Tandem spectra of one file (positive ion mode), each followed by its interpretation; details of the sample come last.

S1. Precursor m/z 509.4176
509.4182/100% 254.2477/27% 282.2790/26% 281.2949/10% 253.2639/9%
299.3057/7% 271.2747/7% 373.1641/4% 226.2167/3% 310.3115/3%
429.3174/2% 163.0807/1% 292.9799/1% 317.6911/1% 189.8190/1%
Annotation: Unknown. tR 715 s.

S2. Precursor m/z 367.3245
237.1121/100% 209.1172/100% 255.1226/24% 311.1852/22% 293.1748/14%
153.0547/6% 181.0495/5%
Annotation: Composition C19H44NO5+; not identified further. The selected precursor is its M+1 isotope peak. tR 640 s.

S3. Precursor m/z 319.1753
129.0184/100%(C5H5O4+ (C10H22O3 lost)) 185.0811/44%(C9H13O4+ (C6H14O3 lost)) 143.0339/34%(C6H7O4+ (C9H20O3 lost)) 301.1802/24% 121.1014/20%(C9H13+ (C6H14O7 lost))
107.0858/16%(C8H11+) 159.1169/13%(C12H15+ (C3H12O7 lost)) 259.1696/13% 273.1853/13% 301.2165/13%
157.1012/13%(C12H13+ (C3H14O7 lost)) 119.0857/12%(C9H11+) 95.0859/12%(C7H11+) 109.1014/12%(C8H13+) 217.1231/12%(C14H17O2+ (CH10O5 lost))
171.1168/10%(C13H15+ (C2H12O7 lost)) 125.0964/10%(C8H13O+ (C7H14O6 lost)) 287.1645/10% 149.0963/10%(C10H13O+ (C5H14O6 lost)) 133.1014/10%(C10H13+ (C5H14O7 lost))
185.1327/10%(C14H17+ (CH10O7 lost)) 151.1118/10%(C10H15O+ (C5H12O6 lost))
Annotation: Best ion formula, uncertain: C15H27O7+. This ion alone may not settle the call. Estimated probability 0.89. tR 585 s.

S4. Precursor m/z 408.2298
251.0467/100%(C12H12O4P+ (C10H23N lost)) 391.2033/59%(C22H32O4P+ (NH3 lost)) 321.1250/50%(C17H22O4P+ (C5H13N lost)) 253.0045/33% 137.0961/24%(C9H13O+)
149.0234/22% 391.1111/16% 113.0600/8% 109.1016/4%(C8H13+)
Annotation: Likely formula C22H31O4P ([M+NH4]+, ion C22H35NO4P+). Class: Organic phosphoric acids and derivatives. Estimated probability 0.89. tR 631 s.

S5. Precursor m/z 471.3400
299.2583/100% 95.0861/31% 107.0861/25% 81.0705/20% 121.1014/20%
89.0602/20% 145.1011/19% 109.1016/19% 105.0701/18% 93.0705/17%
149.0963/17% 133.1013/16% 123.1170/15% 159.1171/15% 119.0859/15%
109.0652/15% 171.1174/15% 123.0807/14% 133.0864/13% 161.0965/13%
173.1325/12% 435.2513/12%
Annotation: Low-mass fragments fit 173.1325 C13H17+, 171.1174 C13H15+, 159.1171 C12H15+, 149.0963 C10H13O+, 133.1013 C10H13+, 133.0864 C6H13O3+, 123.1170 C9H15+, 123.0807 C8H11O+, 121.1014 C9H13+, 119.0859 C9H11+, 109.1016 C8H13+, 109.0652 C7H9O+, 107.0861 C8H11+, 105.0701 C8H9+, 95.0861 C7H11+, 93.0705 C7H9+, 89.0602 C4H9O2+, 81.0705 C6H9+. tR 611 s.

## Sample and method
Source given for the study: environmental samples
Instrument: Q Exactive
Preparation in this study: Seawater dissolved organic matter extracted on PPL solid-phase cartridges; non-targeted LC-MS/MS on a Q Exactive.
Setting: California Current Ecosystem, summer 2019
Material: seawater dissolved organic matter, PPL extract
Extract: PPL solid-phase extraction
Project: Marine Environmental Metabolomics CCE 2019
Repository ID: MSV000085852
